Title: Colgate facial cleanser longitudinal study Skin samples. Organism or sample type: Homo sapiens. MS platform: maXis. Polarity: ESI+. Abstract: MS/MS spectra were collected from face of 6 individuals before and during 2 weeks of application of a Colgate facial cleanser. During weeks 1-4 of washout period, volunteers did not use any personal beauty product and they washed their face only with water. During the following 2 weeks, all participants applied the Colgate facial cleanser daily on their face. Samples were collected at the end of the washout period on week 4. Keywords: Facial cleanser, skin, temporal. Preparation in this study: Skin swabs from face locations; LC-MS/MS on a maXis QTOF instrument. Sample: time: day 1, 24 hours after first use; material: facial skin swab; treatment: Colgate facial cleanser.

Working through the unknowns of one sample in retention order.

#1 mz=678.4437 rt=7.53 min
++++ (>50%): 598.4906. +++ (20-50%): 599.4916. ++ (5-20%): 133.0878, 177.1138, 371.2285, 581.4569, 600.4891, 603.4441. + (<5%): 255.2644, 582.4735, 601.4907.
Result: Tentative composition C31H68NO12S+. This ion alone may not settle the call.

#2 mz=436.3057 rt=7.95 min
++++ (>50%): 149.0607 [C9H9O2+], 253.2168 [C16H29O2+]. +++ (20-50%): 105.0303, 254.2169, 419.2812 [C25H39O5+ (loss of NH3)]. ++ (5-20%): 111.1193, 137.0673, 150.0654, 151.0632, 151.1176, 180.0757, 181.1214 [C11H17O2+], 185.1590, 186.1547, 191.1805 [C14H23+], 209.1875, 211.1004, 215.1009, 221.1568, 232.0075, 239.2023, 252.1801 [C11H26NO5+], 260.1769, 267.2118, 277.1793 [C17H25O3+], 284.2606, 311.2192 [C18H31O4+], 335.0610, 350.2315 [C20H32NO4+ (loss of C5H10O)], 373.2052, 376.1923, 393.0716, 400.3177, 417.2316, 418.2160, 434.3317.
Result: Tentative composition C25H42NO5+.

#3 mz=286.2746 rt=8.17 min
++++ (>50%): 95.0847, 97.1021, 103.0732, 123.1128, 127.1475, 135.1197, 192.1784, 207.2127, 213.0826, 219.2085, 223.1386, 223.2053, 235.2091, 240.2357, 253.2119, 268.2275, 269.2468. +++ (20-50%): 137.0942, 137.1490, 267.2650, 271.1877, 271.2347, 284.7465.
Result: Losses from the precursor: NH3 to 269.2468. By mass alone: 127.1475 C9H19+, 97.1021 C7H13+. No formula scored well. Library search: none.

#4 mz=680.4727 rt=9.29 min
++++ (>50%): 439.2034 [C26H32O4P+], 495.2693, 551.3271 [C34H48O4P+], 607.3903 [C38H56O4P+ (loss of C4H11N)], 663.4508 [C42H64O4P+ (loss of NH3)], 664.4590. +++ (20-50%): 251.0439, 327.0795, 383.1377 [C22H24O4P+], 440.2027, 496.2708. ++ (5-20%): 93.0712, 101.0969 [C6H13O+], 117.0895, 173.1503, 177.1590, 193.1201, 197.1212, 203.1259, 233.1752, 233.1885 [C16H25O+], 239.1139, 327.2070 [C18H32O3P+], 331.2188, 370.3578, 384.1425, 385.3561, 405.2663, 497.2550, 551.2646, 552.3285, 597.9408, 608.4094, 646.4871, 665.4549, 678.4088.
Result: [M+NH4]+ of C42H63O4P, probably Tris(2,4-di-tert-butylphenyl)phosphate, CC(C)(C)c1ccc(OP(=O)(Oc2ccc(C(C)(C)C)cc2C(C)(C)C)Oc2ccc(C(C)(C)C)cc2C(C)(C)C)c(C(C)(C)C)c1. Likely class: Organic phosphoric acids and derivatives.
Possible structures for C42H63O4P [M+NH4]+ (probability): Tris(2,4-di-tert-butylphenyl)phosphate, CC(C)(C)c1ccc(OP(=O)(Oc2ccc(C(C)(C)C)cc2C(C)(C)C)Oc2ccc(C(C)(C)C)cc2C(C)(C)C)c(C(C)(C)C)c1 0.78; other 0.22

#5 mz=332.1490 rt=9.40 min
++++ (>50%): 149.0589 [C9H9O2+]. ++ (5-20%): 183.1080, 183.1437, 222.1685, 279.1504, 287.1810, 295.1784, 311.1970, 315.1331, 330.1509. + (<5%): 223.1088.
Result: Tentative composition C18H22NO5+.
